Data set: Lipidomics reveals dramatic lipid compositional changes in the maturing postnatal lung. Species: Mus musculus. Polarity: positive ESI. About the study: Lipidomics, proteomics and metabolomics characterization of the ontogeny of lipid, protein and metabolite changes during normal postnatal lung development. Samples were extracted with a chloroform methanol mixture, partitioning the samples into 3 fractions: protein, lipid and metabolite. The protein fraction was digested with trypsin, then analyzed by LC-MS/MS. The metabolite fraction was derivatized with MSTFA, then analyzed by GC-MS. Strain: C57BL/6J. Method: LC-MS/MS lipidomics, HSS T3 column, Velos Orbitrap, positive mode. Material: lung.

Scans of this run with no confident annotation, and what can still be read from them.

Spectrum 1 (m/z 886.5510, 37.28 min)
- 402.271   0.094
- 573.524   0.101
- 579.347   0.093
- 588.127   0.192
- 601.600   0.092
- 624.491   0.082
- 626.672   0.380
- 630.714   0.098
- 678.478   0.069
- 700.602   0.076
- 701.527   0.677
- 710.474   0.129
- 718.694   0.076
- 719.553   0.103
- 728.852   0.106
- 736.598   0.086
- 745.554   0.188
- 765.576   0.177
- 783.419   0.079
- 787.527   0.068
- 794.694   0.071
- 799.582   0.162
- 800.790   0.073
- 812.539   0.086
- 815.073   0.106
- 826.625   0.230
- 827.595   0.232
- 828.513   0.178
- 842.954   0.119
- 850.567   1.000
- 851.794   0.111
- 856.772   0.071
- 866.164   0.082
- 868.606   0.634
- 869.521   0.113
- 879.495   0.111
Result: Ion formula probably C50H81NO10P+. This scan alone may not settle the call.

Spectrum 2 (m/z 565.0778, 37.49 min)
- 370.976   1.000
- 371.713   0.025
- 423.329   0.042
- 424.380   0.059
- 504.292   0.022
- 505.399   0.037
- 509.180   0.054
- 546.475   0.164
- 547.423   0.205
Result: [M+H]+ of C16H26N2O16P2; a weak lead is dTDP-D-glucose, Cc1cn(C2CC(O)C(COP(=O)(O)OP(=O)(O)OC3OC(CO)C(O)C(O)C3O)O2)c(=O)[nH]c1=O or something close to it.
Structure candidates for C16H26N2O16P2 [M+H]+, most likely first: dTDP-D-glucose, Cc1cn(C2CC(O)C(COP(=O)(O)OP(=O)(O)OC3OC(CO)C(O)C(O)C3O)O2)c(=O)[nH]c1=O, p=34%; not listed, p=66%

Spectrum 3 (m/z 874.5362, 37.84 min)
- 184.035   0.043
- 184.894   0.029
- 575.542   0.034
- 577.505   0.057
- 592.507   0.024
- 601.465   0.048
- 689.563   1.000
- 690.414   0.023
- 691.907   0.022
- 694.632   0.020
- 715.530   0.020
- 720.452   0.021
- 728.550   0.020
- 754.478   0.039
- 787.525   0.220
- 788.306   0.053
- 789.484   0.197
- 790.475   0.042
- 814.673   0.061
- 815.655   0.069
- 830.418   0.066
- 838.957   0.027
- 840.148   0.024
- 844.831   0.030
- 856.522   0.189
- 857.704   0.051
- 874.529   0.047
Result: Ion formula probably C45H81NO13P+. Another ion of the same compound would help confirm this.

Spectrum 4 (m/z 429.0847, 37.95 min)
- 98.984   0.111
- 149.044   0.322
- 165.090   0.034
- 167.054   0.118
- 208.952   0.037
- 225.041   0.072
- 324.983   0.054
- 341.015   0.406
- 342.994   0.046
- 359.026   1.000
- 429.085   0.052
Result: Reads as siloxane background ion.

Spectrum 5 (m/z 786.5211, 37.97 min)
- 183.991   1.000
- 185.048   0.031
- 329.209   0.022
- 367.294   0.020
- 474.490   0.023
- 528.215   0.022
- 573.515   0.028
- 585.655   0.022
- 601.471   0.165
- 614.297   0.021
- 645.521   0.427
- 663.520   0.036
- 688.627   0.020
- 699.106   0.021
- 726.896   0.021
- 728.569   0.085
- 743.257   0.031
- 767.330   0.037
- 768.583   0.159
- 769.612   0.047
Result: Ion formula probably C42H77NO10P+.
Assigned peaks: m/z 183.991 C7H5O4P+•; m/z 601.471 C38H66O3P+; m/z 645.521 C40H72NO3P+•

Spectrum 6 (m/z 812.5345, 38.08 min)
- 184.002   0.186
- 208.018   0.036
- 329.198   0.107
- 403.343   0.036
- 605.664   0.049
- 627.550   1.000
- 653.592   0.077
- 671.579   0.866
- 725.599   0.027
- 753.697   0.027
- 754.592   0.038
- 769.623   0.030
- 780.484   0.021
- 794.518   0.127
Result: Ion formula probably C44H79NO10P+.
Assigned peaks: m/z 627.550 C38H75O6+

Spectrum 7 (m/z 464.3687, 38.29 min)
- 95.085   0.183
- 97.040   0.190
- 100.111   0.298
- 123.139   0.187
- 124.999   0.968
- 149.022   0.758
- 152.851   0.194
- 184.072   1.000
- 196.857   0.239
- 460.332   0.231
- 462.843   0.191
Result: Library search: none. No formula scored well. Small ions: 100.111 C6H14N+, 97.040 C4H5N2O+, 95.085 C7H11+.

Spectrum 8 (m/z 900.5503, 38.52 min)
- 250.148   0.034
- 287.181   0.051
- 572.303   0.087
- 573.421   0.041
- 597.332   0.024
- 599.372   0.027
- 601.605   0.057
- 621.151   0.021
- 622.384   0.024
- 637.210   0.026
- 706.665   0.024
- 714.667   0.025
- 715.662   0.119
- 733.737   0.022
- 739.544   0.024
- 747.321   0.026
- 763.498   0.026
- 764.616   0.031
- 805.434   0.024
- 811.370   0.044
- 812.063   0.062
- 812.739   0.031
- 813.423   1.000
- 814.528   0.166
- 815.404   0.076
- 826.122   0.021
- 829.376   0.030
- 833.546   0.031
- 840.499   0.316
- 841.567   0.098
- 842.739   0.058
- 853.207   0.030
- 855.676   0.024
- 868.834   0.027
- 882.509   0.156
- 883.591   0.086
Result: Ion formula probably C47H83NO13P+. Another ion of the same compound would help confirm this. Some main peaks are unassigned, so the spectrum may be mixed.
